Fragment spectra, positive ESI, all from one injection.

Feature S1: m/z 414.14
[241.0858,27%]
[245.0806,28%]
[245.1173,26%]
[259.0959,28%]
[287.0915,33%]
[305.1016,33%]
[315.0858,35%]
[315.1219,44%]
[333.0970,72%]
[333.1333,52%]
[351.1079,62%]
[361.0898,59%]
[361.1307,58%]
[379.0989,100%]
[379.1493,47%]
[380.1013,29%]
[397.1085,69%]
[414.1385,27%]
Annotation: Unknown. Elutes at 2.5 min.

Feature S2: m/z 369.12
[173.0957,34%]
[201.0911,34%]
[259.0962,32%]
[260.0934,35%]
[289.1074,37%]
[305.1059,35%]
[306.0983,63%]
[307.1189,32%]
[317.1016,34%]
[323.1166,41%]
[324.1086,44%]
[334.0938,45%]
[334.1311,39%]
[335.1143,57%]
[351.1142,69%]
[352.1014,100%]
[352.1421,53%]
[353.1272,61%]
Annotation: Reads as metal adduct ion. Elutes at 2.5 min.

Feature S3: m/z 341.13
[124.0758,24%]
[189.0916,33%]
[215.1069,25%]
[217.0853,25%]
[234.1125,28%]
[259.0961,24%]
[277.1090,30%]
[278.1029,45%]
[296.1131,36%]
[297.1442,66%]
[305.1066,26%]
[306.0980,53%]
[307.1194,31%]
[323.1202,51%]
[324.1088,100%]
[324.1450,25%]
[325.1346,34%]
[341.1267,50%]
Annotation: Reads as metal adduct ion. Elutes at 2.6 min.

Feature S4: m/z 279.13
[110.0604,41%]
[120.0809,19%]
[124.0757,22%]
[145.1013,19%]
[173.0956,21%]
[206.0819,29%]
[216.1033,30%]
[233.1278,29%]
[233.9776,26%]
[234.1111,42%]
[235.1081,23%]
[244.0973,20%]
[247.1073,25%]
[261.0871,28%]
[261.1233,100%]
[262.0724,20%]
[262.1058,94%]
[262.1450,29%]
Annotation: Small ions: 120.0809 C8H10N+, 110.0604 C6H8NO+. Commonly read as 120.0809 (phenylalanine immonium), though other structures fit. Elutes at 2.5 min.

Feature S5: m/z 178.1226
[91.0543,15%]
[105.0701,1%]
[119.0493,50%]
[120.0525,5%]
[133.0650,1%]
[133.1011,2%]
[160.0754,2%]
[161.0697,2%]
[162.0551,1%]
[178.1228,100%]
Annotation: Small ions: 91.0543 C7H7+. Commonly read as 91.0543 (benzyl or tropylium), though other structures fit. Elutes at 2.4 min.

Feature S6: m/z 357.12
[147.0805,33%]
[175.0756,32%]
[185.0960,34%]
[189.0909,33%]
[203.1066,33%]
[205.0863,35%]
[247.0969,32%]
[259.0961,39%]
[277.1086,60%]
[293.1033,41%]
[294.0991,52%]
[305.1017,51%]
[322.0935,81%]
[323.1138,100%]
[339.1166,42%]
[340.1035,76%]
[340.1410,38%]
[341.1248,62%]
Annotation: Likely calcium adduct ion: CaC13H23N3O6+. Elutes at 2.6 min.

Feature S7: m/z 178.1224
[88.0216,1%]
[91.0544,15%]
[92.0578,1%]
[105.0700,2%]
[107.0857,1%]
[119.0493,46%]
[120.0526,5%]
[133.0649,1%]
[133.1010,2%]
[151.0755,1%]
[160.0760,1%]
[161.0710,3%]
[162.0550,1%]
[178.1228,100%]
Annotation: Small ions: 91.0544 C7H7+. Commonly read as 91.0544 (benzyl or tropylium), though other structures fit. Elutes at 2.5 min.

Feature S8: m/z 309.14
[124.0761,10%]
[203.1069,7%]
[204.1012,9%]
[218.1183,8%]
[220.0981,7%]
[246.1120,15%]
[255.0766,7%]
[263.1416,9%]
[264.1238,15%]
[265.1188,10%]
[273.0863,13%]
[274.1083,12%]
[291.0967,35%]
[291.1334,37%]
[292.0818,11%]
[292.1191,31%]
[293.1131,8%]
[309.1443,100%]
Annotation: Reads as metal adduct ion. Elutes at 2.5 min.

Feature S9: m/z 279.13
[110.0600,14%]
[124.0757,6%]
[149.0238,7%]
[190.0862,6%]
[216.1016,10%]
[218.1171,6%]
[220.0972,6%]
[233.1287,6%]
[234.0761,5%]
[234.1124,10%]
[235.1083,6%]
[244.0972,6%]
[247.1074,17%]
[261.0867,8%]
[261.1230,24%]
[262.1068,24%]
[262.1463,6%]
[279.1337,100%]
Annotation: No annotation. Elutes at 2.6 min.

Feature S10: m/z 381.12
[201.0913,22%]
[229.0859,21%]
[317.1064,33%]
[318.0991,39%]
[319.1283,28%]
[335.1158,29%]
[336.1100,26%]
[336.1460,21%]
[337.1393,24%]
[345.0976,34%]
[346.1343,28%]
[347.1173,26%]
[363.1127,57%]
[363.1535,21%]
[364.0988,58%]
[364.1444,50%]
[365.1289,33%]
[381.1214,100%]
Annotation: Reads as metal adduct ion. Elutes at 2.4 min.

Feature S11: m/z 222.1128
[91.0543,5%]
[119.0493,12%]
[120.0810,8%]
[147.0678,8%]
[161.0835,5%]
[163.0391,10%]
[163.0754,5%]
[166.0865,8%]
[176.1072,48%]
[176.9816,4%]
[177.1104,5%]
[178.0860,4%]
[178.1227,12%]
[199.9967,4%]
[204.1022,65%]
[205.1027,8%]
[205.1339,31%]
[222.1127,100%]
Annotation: Small ions: 120.0810 C8H10N+, 91.0543 C7H7+. Elutes at 2.5 min.

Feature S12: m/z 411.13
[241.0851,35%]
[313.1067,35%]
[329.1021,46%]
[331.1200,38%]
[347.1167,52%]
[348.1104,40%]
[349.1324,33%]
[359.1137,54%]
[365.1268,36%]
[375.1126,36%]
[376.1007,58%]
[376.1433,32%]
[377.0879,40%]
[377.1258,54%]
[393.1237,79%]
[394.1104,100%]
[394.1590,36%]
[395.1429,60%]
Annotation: No confident match or formula. Elutes at 2.4 min.

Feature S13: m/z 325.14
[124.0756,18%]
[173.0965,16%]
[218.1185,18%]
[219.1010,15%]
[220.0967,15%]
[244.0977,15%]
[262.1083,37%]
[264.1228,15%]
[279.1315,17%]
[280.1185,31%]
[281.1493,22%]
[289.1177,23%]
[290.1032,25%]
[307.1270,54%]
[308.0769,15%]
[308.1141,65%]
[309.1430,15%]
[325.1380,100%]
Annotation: No annotation. Elutes at 2.5 min.

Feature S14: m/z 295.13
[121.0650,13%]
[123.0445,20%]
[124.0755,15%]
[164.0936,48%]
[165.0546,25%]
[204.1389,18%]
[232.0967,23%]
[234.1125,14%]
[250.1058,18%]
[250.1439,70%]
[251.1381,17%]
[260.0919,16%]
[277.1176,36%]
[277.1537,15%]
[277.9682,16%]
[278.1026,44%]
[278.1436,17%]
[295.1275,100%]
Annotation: Likely calcium adduct ion: CaC11H24N2O3Na+. Elutes at 2.4 min.

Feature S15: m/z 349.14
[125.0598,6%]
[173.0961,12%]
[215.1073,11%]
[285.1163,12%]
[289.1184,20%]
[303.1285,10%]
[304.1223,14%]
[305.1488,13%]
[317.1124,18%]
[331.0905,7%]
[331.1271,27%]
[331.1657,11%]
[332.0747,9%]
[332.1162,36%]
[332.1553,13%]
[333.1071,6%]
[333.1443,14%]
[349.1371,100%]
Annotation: Not annotated. Elutes at 2.5 min.

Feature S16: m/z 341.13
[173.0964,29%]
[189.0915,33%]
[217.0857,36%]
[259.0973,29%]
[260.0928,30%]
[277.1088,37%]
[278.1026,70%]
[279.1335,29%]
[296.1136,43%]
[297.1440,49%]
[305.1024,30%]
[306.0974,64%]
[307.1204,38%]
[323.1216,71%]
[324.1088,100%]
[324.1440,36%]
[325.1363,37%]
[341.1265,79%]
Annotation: Reads as metal adduct ion. Elutes at 2.5 min.

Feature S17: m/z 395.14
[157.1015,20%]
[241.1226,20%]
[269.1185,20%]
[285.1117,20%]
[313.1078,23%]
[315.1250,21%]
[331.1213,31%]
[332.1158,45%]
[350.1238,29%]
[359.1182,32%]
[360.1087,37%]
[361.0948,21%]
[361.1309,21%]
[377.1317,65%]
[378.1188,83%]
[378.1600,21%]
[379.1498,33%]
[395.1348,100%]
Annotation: Likely calcium adduct ion: CaC13H29N3O6S+. A better scan would help confirm this. Elutes at 2.6 min.

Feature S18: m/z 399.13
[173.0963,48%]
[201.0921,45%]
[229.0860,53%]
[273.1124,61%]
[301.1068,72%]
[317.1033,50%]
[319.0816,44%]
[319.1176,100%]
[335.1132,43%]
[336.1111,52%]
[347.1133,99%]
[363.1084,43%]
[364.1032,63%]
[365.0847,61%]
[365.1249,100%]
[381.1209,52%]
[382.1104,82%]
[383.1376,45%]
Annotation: Reads as metal adduct ion. Elutes at 2.5 min.

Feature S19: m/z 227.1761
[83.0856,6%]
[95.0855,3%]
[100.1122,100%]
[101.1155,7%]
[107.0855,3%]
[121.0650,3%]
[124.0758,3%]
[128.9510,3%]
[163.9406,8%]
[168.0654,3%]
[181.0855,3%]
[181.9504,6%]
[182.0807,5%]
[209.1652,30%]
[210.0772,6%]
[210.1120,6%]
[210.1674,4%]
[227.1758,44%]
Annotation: Small ions: 100.1122 C6H14N+, 83.0856 C6H11+. Elutes at 2.6 min.

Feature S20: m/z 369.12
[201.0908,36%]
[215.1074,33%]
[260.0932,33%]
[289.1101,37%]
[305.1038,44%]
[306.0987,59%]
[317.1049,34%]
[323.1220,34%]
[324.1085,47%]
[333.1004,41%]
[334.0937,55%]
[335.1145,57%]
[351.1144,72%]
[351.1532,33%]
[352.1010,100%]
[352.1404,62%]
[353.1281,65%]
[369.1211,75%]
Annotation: Reads as metal adduct ion. Elutes at 2.4 min.

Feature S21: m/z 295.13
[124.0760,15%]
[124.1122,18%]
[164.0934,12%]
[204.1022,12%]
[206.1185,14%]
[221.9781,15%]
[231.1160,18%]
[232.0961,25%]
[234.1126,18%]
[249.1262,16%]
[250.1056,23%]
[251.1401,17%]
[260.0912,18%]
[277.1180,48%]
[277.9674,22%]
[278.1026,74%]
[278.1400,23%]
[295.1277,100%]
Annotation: Small ions: 124.1122 C8H14N+, 124.0760 C7H10NO+. Elutes at 2.5 min.

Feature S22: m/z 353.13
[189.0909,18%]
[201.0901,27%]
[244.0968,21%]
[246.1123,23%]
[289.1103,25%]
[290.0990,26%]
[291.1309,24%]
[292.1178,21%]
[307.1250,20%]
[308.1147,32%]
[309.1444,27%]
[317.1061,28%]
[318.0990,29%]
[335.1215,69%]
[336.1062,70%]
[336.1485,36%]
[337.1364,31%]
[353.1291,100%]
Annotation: No confident match or formula. Elutes at 2.5 min.

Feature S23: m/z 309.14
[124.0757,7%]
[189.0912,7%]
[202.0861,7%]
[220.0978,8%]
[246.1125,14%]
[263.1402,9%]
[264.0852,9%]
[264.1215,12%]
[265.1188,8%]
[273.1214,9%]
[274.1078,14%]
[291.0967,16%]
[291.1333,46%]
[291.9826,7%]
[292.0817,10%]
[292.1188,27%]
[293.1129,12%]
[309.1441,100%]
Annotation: Likely calcium adduct ion: CaC12H29O4S+. Elutes at 2.4 min.

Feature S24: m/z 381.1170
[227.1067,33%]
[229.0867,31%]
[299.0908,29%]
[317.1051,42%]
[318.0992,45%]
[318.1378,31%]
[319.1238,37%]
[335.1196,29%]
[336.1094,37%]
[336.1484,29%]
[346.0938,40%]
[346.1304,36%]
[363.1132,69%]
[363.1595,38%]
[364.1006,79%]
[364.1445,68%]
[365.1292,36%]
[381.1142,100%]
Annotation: Reads as metal adduct ion. Elutes at 2.5 min.

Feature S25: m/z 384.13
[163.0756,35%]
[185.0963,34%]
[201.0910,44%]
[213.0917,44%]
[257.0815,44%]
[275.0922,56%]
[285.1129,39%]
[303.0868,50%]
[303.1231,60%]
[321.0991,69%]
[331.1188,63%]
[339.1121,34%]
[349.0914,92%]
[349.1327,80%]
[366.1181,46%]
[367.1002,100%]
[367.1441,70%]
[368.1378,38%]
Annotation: No annotation. Elutes at 2.4 min.

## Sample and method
Source given for the study: environmental samples
MS platform: Q Exactive
Preparation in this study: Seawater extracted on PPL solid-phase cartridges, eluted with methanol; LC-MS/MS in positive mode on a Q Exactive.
Material: seawater dissolved organic matter
Method: positive mode
Extract: PPL solid-phase extraction
Title: Marine DOM Hawaii K-Bay Survey
Keywords: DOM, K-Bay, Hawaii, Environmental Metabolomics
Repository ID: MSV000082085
